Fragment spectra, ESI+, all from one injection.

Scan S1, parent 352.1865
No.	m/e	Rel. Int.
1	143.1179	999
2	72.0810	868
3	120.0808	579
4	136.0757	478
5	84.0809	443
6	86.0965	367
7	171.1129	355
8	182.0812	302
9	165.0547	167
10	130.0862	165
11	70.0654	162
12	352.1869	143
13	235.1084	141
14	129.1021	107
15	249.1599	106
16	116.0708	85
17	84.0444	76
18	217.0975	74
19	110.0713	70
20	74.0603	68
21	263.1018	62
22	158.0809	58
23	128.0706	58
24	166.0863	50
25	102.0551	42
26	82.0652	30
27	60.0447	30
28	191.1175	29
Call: Tentatively Val-Ala-Tyr, CC(NC(=O)C(N)C(C)C)C(=O)NC(Cc1ccc(O)cc1)C(=O)O or a related isomer (C17H25N3O5, [M+H]+). Confidence 0.52. Observed at 62 s.
Peaks: 352.1869 C17H26N3O5+ precursor | 263.1018 C13H15N2O4+ (loss of C4H11NO) | 249.1599 C14H21N2O2+ | 235.1084 C12H15N2O3+ | 217.0975 C12H13N2O2+ | 182.0812 C9H12NO3+ | 171.1129 C8H15N2O2+ | 166.0863 C9H12NO2+ | 165.0547 C9H9O3+ | 158.0809 C7H12NO3+ | 143.1179 C7H15N2O+ | 136.0757 C8H10NO+ | 130.0862 C6H12NO2+ | 129.1021 C6H13N2O+ | 128.0706 C6H10NO2+ | 120.0808 C8H10N+ | 116.0708 C5H10NO2+ | 110.0713 C5H8N3+ | 102.0551 C4H8NO2+ | 86.0965 C5H12N+ | 84.0809 C5H10N+ | 84.0444 C4H6NO+ | 74.0603 C3H8NO+ | 72.0810 C4H10N+ | 70.0654 C4H8N+
Chance of each structure for C17H25N3O5 [M+H]+: 0.36 Val-Ala-Tyr, CC(NC(=O)C(N)C(C)C)C(=O)NC(Cc1ccc(O)cc1)C(=O)O | 0.03 Ala-Val-Tyr, CC(N)C(=O)NC(C(=O)NC(Cc1ccc(O)cc1)C(=O)O)C(C)C | 0.61 none of these

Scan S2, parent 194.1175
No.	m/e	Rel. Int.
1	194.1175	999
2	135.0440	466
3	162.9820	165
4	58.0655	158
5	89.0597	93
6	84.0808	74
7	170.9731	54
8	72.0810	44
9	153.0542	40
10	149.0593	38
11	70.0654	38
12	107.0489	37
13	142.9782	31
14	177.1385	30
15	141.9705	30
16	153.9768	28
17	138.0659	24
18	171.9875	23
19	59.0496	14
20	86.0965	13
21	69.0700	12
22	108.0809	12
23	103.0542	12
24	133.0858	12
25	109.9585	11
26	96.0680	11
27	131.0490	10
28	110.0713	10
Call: Likely formula C11H15NO2 ([M+H]+, ion C11H16NO2+). Confidence 0.83. Observed at 81 s.
Peaks: 194.1175 C11H16NO2+ precursor | 149.0593 C9H9O2+ (loss of C2H7N) | 135.0440 C8H7O2+ (loss of C3H9N) | 107.0489 C7H7O+ (loss of C4H9NO) | 84.0808 C5H10N+ | 72.0810 C4H10N+ | 70.0654 C4H8N+ | 58.0655 C3H8N+

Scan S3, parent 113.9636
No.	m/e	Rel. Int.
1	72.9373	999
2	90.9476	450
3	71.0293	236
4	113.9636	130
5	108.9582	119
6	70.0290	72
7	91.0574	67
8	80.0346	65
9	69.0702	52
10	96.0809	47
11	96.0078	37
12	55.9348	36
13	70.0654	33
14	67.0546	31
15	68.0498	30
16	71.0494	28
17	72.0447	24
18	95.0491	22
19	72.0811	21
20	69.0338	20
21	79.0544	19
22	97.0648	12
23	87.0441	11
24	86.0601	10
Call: Probably not a sample metabolite as such: iron adduct ion, FeC2H4NO+. Confidence 0.97. Observed at 68 s.

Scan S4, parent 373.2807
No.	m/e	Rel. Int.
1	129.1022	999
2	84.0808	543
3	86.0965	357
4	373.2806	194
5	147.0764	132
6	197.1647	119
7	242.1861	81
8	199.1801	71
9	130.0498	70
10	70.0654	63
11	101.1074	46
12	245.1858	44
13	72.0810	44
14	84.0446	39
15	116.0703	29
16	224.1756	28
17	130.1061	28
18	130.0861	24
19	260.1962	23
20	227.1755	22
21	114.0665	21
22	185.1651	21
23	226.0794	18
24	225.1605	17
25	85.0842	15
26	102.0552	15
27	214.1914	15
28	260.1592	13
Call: Likely formula C18H36N4O4 ([M+H]+, ion C18H37N4O4+). Class: Polypeptides. Confidence 0.98. Observed at 67 s.
Peaks: 373.2806 C18H37N4O4+ precursor | 245.1858 C12H25N2O3+ | 242.1861 C12H24N3O2+ | 199.1801 C11H23N2O+ | 197.1647 C11H21N2O+ | 147.0764 C5H11N2O3+ | 130.0498 C5H8NO3+ | 129.1022 C6H13N2O+ | 101.1074 C5H13N2+ | 86.0965 C5H12N+ | 84.0808 C5H10N+ | 72.0810 C4H10N+ | 70.0654 C4H8N+
Chance of each structure for C18H36N4O4 [M+H]+: 0.08 Lys-Leu-Leu, CC(C)CC(NC(=O)C(CC(C)C)NC(=O)C(N)CCCCN)C(=O)O | 0.04 Lys-Leu-Ile, CCC(C)C(NC(=O)C(CC(C)C)NC(=O)C(N)CCCCN)C(=O)O | 0.04 Lys-Ile-Leu, CCC(C)C(NC(=O)C(N)CCCCN)C(=O)NC(CC(C)C)C(=O)O | 0.04 Lys-Ile-Ile, CCC(C)C(NC(=O)C(NC(=O)C(N)CCCCN)C(C)CC)C(=O)O | 0.80 none of these

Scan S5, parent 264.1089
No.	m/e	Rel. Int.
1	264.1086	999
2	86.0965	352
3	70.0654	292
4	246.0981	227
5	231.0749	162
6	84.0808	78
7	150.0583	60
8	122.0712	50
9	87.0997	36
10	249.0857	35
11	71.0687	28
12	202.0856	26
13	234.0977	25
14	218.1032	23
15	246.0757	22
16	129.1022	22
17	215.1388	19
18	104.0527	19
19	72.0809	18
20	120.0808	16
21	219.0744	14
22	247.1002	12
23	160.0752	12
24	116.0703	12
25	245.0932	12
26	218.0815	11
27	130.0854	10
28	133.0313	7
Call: Neutral losses: H2O to 246.0981. Small ions: 86.0965 C5H12N+, 84.0808 C5H10N+, 72.0809 C4H10N+, 70.0654 C4H8N+. Observed at 65 s.

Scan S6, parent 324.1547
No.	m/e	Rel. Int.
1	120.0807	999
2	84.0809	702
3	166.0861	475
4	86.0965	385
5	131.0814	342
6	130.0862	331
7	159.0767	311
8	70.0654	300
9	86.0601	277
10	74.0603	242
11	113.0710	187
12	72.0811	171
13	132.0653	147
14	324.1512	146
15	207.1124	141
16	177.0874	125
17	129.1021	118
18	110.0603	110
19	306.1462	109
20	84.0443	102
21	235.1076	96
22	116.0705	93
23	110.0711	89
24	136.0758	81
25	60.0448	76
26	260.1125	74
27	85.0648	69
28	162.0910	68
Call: Likely formula C15H21N3O5 ([M+H]+, ion C15H22N3O5+). Class: Polypeptides. Confidence 0.94. Observed at 64 s.
Peaks: 306.1462 C15H20N3O4+ (loss of H2O) | 235.1076 C12H15N2O3+ (loss of C3H7NO2) | 207.1124 C11H15N2O2+ | 177.0874 C6H13N2O4+ | 166.0861 C9H12NO2+ | 162.0910 C10H12NO+ | 159.0767 C6H11N2O3+ | 136.0758 C8H10NO+ | 132.0653 C5H10NO3+ | 131.0814 C5H11N2O2+ | 130.0862 C6H12NO2+ | 129.1021 C6H13N2O+ | 120.0807 C8H10N+ | 116.0705 C5H10NO2+ | 113.0710 C5H9N2O+ | 110.0711 C5H8N3+ | 110.0603 C6H8NO+ | 86.0965 C5H12N+ | 86.0601 C4H8NO+ | 85.0648 C5H9O+ | 84.0809 C5H10N+ | 84.0443 C4H6NO+ | 74.0603 C3H8NO+ | 72.0811 C4H10N+ | 70.0654 C4H8N+ | 60.0448 C2H6NO+
Chance of each structure for C15H21N3O5 [M+H]+: 0.29 Ala-Ser-Phe, CC(N)C(=O)NC(CO)C(=O)NC(Cc1ccccc1)C(=O)O | 0.08 Ser-Ala-Phe, CC(NC(=O)C(N)CO)C(=O)NC(Cc1ccccc1)C(=O)O | 0.63 none of these

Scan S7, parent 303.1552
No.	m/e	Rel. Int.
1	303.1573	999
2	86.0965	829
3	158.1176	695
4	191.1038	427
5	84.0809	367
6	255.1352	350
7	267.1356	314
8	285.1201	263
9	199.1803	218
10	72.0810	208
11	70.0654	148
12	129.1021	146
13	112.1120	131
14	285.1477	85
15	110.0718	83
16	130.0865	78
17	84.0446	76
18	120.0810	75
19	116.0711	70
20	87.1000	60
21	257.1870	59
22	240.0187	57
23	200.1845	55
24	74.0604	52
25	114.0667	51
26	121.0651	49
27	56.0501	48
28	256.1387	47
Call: Neutral losses: 2 H2O to 267.1356. Small ions: 130.0865 C6H12NO2+, 121.0651 C8H9O+, 120.0810 C8H10N+, 116.0711 C5H10NO2+, 112.1120 C7H14N+, 86.0965 C5H12N+, 84.0809 C5H10N+, 84.0446 C4H6NO+, 74.0604 C3H8NO+, 72.0810 C4H10N+, 70.0654 C4H8N+, 56.0501 C3H6N+. Observed at 72 s.

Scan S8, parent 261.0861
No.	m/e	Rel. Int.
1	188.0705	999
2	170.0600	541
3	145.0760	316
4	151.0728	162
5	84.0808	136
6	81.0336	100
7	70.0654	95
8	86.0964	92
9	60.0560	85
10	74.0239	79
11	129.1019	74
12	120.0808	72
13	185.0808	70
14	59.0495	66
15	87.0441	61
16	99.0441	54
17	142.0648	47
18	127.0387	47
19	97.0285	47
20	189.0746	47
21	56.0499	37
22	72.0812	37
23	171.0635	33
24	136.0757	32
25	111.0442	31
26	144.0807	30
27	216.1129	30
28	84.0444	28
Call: Likely formula C13H12N2O4 ([M+H]+, ion C13H13N2O4+). Confidence 0.77. Observed at 81 s.
Peaks: 188.0705 C11H10NO2+ (loss of C2H3NO2) | 170.0600 C11H8NO+ (loss of C2H5NO3) | 145.0760 C9H9N2+ | 142.0648 C10H8N+ | 127.0387 C6H7O3+ | 120.0808 C8H10N+ | 99.0441 C5H7O2+ | 97.0285 C5H5O2+ | 87.0441 C4H7O2+ | 81.0336 C5H5O+ | 74.0239 C2H4NO2+ | 70.0654 C4H8N+ | 59.0495 C3H7O+
Chance of each structure for C13H12N2O4 [M+H]+: 0.20 O=C(O)C1Cc2c([nH]c3ccccc23)C(C(=O)O)N1 | 0.13 O=CC(=O)NC(Cc1c[nH]c2ccccc12)C(=O)O (in silico) | 0.67 none of these

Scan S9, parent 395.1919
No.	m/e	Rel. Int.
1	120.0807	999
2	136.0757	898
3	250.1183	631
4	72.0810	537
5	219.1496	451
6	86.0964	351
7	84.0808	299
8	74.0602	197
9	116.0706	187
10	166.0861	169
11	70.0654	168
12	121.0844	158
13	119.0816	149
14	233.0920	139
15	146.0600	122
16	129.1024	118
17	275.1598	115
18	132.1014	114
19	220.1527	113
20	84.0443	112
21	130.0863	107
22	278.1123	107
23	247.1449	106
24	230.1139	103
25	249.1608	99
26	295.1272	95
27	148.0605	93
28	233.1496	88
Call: Tentatively Asn-Tyr-Val, CC(C)C(NC(=O)C(Cc1ccc(O)cc1)NC(=O)C(N)CC(N)=O)C(=O)O or a related isomer (C18H26N4O6, [M+H]+). Confidence 0.51. Observed at 75 s.
Peaks: 295.1272 C14H19N2O5+ | 278.1123 C13H16N3O4+ | 275.1598 C12H23N2O5+ | 250.1183 C12H16N3O3+ | 249.1608 C14H21N2O2+ | 247.1449 C14H19N2O2+ | 233.1496 C10H21N2O4+ | 233.0920 C12H13N2O3+ | 230.1139 C9H16N3O4+ | 219.1496 C13H19N2O+ | 166.0861 C9H12NO2+ | 148.0605 C5H10NO4+ | 146.0600 C9H8NO+ | 136.0757 C8H10NO+ | 132.1014 C6H14NO2+ | 130.0863 C6H12NO2+ | 129.1024 C6H13N2O+ | 120.0807 C8H10N+ | 119.0816 C4H11N2O2+ | 116.0706 C5H10NO2+ | 86.0964 C5H12N+ | 84.0808 C5H10N+ | 84.0443 C4H6NO+ | 74.0602 C3H8NO+ | 72.0810 C4H10N+ | 70.0654 C4H8N+

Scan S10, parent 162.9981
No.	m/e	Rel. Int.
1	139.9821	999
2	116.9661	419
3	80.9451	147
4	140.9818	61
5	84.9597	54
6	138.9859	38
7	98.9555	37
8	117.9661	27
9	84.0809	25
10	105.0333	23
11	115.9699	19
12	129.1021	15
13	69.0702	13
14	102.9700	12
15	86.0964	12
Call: Reads as inorganic or metal-containing ion. Confidence 0.80. Observed at 65 s.

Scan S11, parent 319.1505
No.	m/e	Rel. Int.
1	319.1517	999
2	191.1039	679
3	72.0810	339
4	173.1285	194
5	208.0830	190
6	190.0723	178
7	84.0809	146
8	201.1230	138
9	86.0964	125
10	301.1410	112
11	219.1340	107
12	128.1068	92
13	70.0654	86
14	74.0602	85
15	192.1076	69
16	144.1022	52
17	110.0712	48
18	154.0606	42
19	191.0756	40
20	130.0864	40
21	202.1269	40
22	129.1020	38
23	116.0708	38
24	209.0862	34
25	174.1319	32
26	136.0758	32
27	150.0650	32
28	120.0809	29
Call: Ion formula probably C13H23N2O7+. This spectrum alone may not be enough to confirm it. Confidence 0.69. Observed at 71 s.
Peaks: 319.1517 C13H23N2O7+ precursor | 301.1410 C13H21N2O6+ (loss of H2O) | 219.1340 C9H19N2O4+ | 208.0830 C10H12N2O3+• | 201.1230 C9H17N2O3+ | 173.1285 C8H17N2O2+ | 144.1022 C7H14NO2+ | 136.0758 C8H10NO+ | 130.0864 C6H12NO2+ | 129.1020 C6H13N2O+ | 128.1068 C7H14NO+ | 120.0809 C8H10N+ | 116.0708 C5H10NO2+ | 86.0964 C5H12N+ | 84.0809 C5H10N+ | 74.0602 C3H8NO+ | 72.0810 C4H10N+ | 70.0654 C4H8N+

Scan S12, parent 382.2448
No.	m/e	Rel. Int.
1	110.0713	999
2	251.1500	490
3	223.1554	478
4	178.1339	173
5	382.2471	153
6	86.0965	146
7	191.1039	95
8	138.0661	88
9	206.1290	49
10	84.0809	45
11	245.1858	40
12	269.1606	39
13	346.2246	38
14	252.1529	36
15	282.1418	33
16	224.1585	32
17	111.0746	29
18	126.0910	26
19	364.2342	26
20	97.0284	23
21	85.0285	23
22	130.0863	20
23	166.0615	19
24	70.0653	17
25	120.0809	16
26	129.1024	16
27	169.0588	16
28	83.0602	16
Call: Tentatively CCC(C)C(NC(=O)C(NC(=O)C(N)Cc1cnc[nH]1)C(C)CC)C(=O)O or a related isomer (C18H31N5O4, [M+H]+). Class: Polypeptides. Confidence 0.52. Observed at 88 s.
Peaks: 382.2471 C18H32N5O4+ precursor | 251.1500 C12H19N4O2+ | 223.1554 C11H19N4O+ | 206.1290 C11H16N3O+ | 178.1339 C10H16N3+ | 138.0661 C6H8N3O+ | 110.0713 C5H8N3+ | 86.0965 C5H12N+ | 84.0809 C5H10N+
Chance of each structure for C18H31N5O4 [M+H]+: 0.16 CC(C)CC(NC(=O)C(CC(C)C)NC(=O)C(N)Cc1cnc[nH]1)C(=O)O | 0.08 CCC(C)C(NC(=O)C(CC(C)C)NC(=O)C(N)Cc1cnc[nH]1)C(=O)O | 0.08 CCC(C)C(NC(=O)C(NC(=O)C(N)Cc1cnc[nH]1)C(C)CC)C(=O)O | 0.06 CCC(C)C(NC(=O)C(N)Cc1cnc[nH]1)C(=O)NC(CC(C)C)C(=O)O | 0.62 none of these

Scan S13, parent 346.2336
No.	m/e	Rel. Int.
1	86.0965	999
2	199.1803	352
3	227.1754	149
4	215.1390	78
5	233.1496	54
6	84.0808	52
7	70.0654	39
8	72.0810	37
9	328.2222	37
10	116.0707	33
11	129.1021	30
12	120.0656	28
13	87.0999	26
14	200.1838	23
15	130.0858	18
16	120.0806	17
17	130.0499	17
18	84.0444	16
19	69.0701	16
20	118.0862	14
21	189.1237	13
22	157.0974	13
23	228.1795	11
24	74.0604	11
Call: Tentatively Leu-Leu-Thr, CC(C)CC(N)C(=O)NC(CC(C)C)C(=O)NC(C(=O)O)C(C)O or a related isomer (C16H31N3O5, [M+H]+). Class: Polypeptides. Confidence 0.51. Observed at 83 s.
Peaks: 233.1496 C10H21N2O4+ | 227.1754 C12H23N2O2+ | 215.1390 C10H19N2O3+ | 199.1803 C11H23N2O+ | 86.0965 C5H12N+ | 84.0808 C5H10N+

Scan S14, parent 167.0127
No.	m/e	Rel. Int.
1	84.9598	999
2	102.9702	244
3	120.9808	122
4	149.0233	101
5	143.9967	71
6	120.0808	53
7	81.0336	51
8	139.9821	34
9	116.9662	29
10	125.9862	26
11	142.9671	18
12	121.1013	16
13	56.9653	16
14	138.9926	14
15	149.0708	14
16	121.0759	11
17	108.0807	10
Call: Reads as inorganic or metal-containing ion. Confidence 0.80. Observed at 80 s.

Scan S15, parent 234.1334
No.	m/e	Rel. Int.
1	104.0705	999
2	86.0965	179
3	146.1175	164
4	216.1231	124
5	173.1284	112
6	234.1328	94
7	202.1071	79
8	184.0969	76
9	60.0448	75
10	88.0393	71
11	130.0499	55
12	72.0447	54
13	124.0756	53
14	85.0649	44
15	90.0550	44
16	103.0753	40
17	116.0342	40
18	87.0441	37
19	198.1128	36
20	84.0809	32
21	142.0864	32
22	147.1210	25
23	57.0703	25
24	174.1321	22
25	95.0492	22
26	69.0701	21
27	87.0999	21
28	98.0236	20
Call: [M+H]+ of C10H19NO5; best candidate, uncertain: Methyl pantothenate, COC(=O)CCNC(=O)C(O)C(C)(C)CO. Class: Carboxylic acids and derivatives. Confidence 0.63. Observed at 86 s.
Peaks: 234.1328 C10H20NO5+ precursor | 216.1231 C10H18NO4+ (loss of H2O) | 202.1071 C9H16NO4+ (loss of CH4O) | 184.0969 C9H14NO3+ (loss of CH6O2) | 146.1175 C7H16NO2+ (loss of C3H4O3) | 130.0499 C5H8NO3+ | 124.0756 C7H10NO+ | 104.0705 C4H10NO2+ | 103.0753 C5H11O2+ | 90.0550 C3H8NO2+ | 88.0393 C3H6NO2+ | 86.0965 C5H12N+ | 85.0649 C5H9O+ | 72.0447 C3H6NO+ | 60.0448 C2H6NO+
Chance of each structure for C10H19NO5 [M+H]+: 0.63 Methyl pantothenate, COC(=O)CCNC(=O)C(O)C(C)(C)CO | 0.37 none of these

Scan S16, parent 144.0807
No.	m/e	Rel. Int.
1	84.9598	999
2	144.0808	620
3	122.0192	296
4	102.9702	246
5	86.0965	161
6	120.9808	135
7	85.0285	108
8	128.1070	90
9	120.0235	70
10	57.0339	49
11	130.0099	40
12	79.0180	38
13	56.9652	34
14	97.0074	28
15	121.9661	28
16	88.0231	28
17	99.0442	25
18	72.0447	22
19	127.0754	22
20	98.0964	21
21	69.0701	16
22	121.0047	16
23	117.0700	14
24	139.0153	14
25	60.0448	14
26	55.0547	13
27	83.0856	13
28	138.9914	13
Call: Ion formula probably C10H10N+. Much of the strong signal is not assigned to this ion. Observed at 88 s.

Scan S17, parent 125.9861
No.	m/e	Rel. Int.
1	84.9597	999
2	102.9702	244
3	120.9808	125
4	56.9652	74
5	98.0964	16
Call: Probably not a sample metabolite as such: calcium adduct ion, CaC3H4NO2+. Confidence 0.65. Observed at 76 s.

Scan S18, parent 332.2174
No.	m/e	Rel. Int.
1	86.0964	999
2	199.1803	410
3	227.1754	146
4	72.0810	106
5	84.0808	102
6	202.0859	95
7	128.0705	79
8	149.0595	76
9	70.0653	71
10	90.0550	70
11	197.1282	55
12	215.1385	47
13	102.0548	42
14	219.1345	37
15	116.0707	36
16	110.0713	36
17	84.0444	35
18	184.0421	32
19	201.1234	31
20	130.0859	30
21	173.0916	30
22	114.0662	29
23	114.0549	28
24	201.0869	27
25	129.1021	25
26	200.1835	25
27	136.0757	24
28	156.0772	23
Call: Tentatively Leu-Ile-Ser, CCC(C)C(NC(=O)C(N)CC(C)C)C(=O)NC(CO)C(=O)O or a related isomer (C15H29N3O5, [M+H]+). Confidence 0.51. Observed at 65 s.
Peaks: 227.1754 C12H23N2O2+ | 215.1385 C10H19N2O3+ | 199.1803 C11H23N2O+ | 197.1282 C10H17N2O2+ | 149.0595 C9H9O2+ | 128.0705 C6H10NO2+ | 102.0548 C4H8NO2+ | 90.0550 C3H8NO2+ | 86.0964 C5H12N+ | 84.0808 C5H10N+ | 72.0810 C4H10N+ | 70.0653 C4H8N+
Chance of each structure for C15H29N3O5 [M+H]+: 0.15 Leu-Leu-Ser, CC(C)CC(N)C(=O)NC(CC(C)C)C(=O)NC(CO)C(=O)O | 0.07 Ile-Leu-Ser, CCC(C)C(N)C(=O)NC(CC(C)C)C(=O)NC(CO)C(=O)O | 0.06 Leu-Ile-Ser, CCC(C)C(NC(=O)C(N)CC(C)C)C(=O)NC(CO)C(=O)O | 0.72 none of these

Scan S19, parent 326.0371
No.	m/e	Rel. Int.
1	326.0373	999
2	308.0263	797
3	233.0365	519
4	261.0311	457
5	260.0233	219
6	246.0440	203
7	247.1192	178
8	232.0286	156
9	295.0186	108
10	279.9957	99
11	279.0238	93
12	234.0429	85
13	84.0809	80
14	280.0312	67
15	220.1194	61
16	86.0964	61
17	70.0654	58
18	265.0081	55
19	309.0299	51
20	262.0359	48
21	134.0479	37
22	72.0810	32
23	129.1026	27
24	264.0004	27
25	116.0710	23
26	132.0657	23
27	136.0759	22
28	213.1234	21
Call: [M+H]+ of C11H11N5O3S2, probably Urothion, CSc1c(C(O)CO)sc2nc3nc(N)[nH]c(=O)c3nc12. Confidence 0.77. Observed at 85 s.
Peaks: 326.0373 C11H12N5O3S2+ precursor | 308.0263 C11H10N5O2S2+ (loss of H2O) | 295.0186 C10H9N5O2S2+• | 280.0312 C10H10N5OS2+ (loss of CH2O2) | 279.9957 C9H6N5O2S2+ (loss of C2H6O) | 279.0238 C10H9N5OS2+• | 261.0311 C10H7N5O2S+• | 260.0233 C10H6N5O2S+ (loss of CH6OS) | 246.0440 C10H8N5OS+ (loss of CH4O2S) | 234.0429 C9H8N5OS+ (loss of C2H4O2S) | 232.0286 C9H6N5OS+ (loss of C2H6O2S) | 70.0654 C4H8N+
Chance of each structure for C11H11N5O3S2 [M+H]+: 0.77 Urothion, CSc1c(C(O)CO)sc2nc3nc(N)[nH]c(=O)c3nc12 | 0.23 none of these

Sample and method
Organism: Homo sapiens
Mass spectrometer: Q Exactive
This injection: method: C18 RP UHPLC positive, Q Exactive; treatment: stored dry (no buffer); material: stool
Project: Neurogerm Core buffer-stored samples.
Repository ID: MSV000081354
